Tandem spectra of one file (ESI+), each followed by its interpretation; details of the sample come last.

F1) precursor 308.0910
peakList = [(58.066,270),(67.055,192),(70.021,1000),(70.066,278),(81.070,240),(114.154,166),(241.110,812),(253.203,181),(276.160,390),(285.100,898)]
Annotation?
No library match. No formula scored well. Small ions: 81.070 C6H9+, 70.066 C4H8N+, 67.055 C5H7+, 58.066 C3H8N+. Often a marker: 70.066 (proline immonium); isomers are possible. RT 3.9 min.

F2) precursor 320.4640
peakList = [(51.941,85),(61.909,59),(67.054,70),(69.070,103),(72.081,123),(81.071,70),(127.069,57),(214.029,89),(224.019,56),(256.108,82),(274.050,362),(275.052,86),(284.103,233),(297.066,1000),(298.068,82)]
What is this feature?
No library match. No formula scored well. Small ions: 81.071 C6H9+, 72.081 C4H10N+, 69.070 C5H9+, 67.054 C5H7+. RT 3.8 min.

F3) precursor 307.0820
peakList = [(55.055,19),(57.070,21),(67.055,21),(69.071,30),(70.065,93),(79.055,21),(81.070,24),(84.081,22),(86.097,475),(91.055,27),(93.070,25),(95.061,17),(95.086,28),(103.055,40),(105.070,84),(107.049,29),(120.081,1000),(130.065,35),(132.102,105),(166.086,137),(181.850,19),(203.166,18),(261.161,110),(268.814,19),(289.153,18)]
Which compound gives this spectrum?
Ion formula probably C16H11N4O3+. This spectrum alone may not be enough to confirm it. RT 3.8 min.

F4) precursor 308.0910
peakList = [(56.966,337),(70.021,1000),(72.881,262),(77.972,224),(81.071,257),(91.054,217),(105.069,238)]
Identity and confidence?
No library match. No formula scored well. Small ions: 91.054 C7H7+, 81.071 C6H9+. Often a marker: 91.054 (benzyl or tropylium); isomers are possible. RT 3.9 min.

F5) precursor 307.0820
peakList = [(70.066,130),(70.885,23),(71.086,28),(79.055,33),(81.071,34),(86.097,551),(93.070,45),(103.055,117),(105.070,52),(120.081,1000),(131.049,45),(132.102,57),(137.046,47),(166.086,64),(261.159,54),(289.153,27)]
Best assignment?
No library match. No formula scored well. Small ions: 120.081 C8H10N+, 105.070 C8H9+, 103.055 C8H7+, 86.097 C5H12N+, 70.066 C4H8N+. Often a marker: 120.081 (phenylalanine immonium), 86.097 (leucine or isoleucine immonium); isomers are possible. RT 3.8 min.

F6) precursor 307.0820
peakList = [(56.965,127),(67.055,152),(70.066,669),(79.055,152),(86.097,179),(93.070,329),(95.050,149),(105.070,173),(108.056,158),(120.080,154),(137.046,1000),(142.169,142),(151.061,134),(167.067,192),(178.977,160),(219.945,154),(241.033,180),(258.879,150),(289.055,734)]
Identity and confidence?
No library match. No formula scored well. Small ions: 105.070 C8H9+, 93.070 C7H9+, 86.097 C5H12N+, 79.055 C6H7+, 70.066 C4H8N+, 67.055 C5H7+. Often a marker: 86.097 (leucine or isoleucine immonium), 70.066 (proline immonium); isomers are possible. RT 3.9 min.

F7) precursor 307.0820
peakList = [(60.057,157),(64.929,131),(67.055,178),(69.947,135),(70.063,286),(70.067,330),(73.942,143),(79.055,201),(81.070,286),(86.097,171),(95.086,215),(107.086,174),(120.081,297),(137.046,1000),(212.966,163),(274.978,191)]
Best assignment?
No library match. Formula candidates: C16H11N4O3+ 0.09. Small ions: 107.086 C8H11+, 95.086 C7H11+, 86.097 C5H12N+, 81.070 C6H9+, 79.055 C6H7+, 70.067 C4H8N+, 67.055 C5H7+. Often a marker: 86.097 (leucine or isoleucine immonium), 70.067 (proline immonium); isomers are possible. RT 3.9 min.

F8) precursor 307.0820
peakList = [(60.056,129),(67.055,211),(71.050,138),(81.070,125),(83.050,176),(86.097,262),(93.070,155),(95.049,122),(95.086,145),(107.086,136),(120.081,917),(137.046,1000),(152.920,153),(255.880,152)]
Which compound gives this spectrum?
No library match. No formula scored well. Small ions: 120.081 C8H10N+, 107.086 C8H11+, 95.086 C7H11+, 93.070 C7H9+, 86.097 C5H12N+, 81.070 C6H9+, 67.055 C5H7+. Often a marker: 120.081 (phenylalanine immonium), 86.097 (leucine or isoleucine immonium); isomers are possible. RT 3.9 min.

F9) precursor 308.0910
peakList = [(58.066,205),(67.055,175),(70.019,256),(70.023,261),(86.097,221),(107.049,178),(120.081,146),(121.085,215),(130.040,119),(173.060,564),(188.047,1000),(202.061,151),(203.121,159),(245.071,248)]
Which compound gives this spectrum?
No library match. No formula scored well. Small ions: 86.097 C5H12N+, 67.055 C5H7+, 58.066 C3H8N+. Often a marker: 86.097 (leucine or isoleucine immonium); isomers are possible. RT 3.9 min.

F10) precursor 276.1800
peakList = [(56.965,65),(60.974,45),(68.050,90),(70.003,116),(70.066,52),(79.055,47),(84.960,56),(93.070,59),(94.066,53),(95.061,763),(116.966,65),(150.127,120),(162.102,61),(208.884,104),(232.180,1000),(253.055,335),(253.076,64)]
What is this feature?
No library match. No formula scored well. Small ions: 95.061 C5H7N2+, 94.066 C6H8N+, 93.070 C7H9+, 70.066 C4H8N+, 68.050 C4H6N+. RT 3.9 min.

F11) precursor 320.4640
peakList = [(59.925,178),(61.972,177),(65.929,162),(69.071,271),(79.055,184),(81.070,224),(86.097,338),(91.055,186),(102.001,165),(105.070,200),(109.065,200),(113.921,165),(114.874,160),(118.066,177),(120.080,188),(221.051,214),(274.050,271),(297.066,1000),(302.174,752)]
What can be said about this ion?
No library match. No formula scored well. Small ions: 118.066 C8H8N+, 105.070 C8H9+, 91.055 C7H7+, 86.097 C5H12N+, 81.070 C6H9+, 79.055 C6H7+, 69.071 C5H9+. Often a marker: 91.055 (benzyl or tropylium), 86.097 (leucine or isoleucine immonium); isomers are possible. RT 3.9 min.

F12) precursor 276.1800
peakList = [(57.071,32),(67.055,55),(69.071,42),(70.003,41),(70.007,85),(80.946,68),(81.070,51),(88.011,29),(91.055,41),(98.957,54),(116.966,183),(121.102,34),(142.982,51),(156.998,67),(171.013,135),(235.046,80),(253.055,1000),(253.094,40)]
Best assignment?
Ion formula probably C13H26NO5+. This spectrum alone may not be enough to confirm it. Some main peaks are unassigned, so the spectrum may be mixed. RT 3.8 min.

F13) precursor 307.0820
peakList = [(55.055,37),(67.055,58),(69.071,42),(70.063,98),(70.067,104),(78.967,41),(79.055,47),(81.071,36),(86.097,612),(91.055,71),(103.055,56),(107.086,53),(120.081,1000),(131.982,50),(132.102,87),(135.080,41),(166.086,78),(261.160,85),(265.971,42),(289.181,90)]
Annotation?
Ion formula probably C16H11N4O3+. This spectrum alone may not be enough to confirm it. RT 3.9 min.

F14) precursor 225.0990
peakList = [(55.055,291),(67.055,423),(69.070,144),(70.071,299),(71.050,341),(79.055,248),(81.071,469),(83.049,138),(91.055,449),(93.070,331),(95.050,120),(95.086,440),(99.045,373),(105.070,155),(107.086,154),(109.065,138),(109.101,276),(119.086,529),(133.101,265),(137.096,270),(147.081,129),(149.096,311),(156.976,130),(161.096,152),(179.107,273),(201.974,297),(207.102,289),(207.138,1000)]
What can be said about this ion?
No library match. No formula scored well. Small ions: 133.101 C10H13+, 119.086 C9H11+, 109.101 C8H13+, 107.086 C8H11+, 105.070 C8H9+, 95.086 C7H11+, 93.070 C7H9+, 91.055 C7H7+, 81.071 C6H9+, 79.055 C6H7+, 69.070 C5H9+, 67.055 C5H7+, 55.055 C4H7+. Often a marker: 91.055 (benzyl or tropylium); isomers are possible. RT 3.9 min.

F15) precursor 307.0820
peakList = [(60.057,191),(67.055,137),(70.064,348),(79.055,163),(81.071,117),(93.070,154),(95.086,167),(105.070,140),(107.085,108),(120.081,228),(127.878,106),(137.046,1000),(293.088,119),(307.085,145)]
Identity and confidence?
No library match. Formula candidates: C16H11N4O3+ 0.33. Small ions: 120.081 C8H10N+, 105.070 C8H9+, 95.086 C7H11+, 93.070 C7H9+, 81.071 C6H9+, 79.055 C6H7+, 70.064 C4H8N+, 67.055 C5H7+. Often a marker: 120.081 (phenylalanine immonium), 70.064 (proline immonium); isomers are possible. RT 3.9 min.

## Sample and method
Organism: Papio
Acquired on: Q Exactive
Preparation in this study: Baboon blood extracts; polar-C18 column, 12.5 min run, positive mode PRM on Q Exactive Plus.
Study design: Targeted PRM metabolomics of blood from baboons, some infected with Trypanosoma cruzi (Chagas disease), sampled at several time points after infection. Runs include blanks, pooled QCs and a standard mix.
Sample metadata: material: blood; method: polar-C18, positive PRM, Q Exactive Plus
Data set: Massive UTEP BB Pos PRM 04192019
Accession: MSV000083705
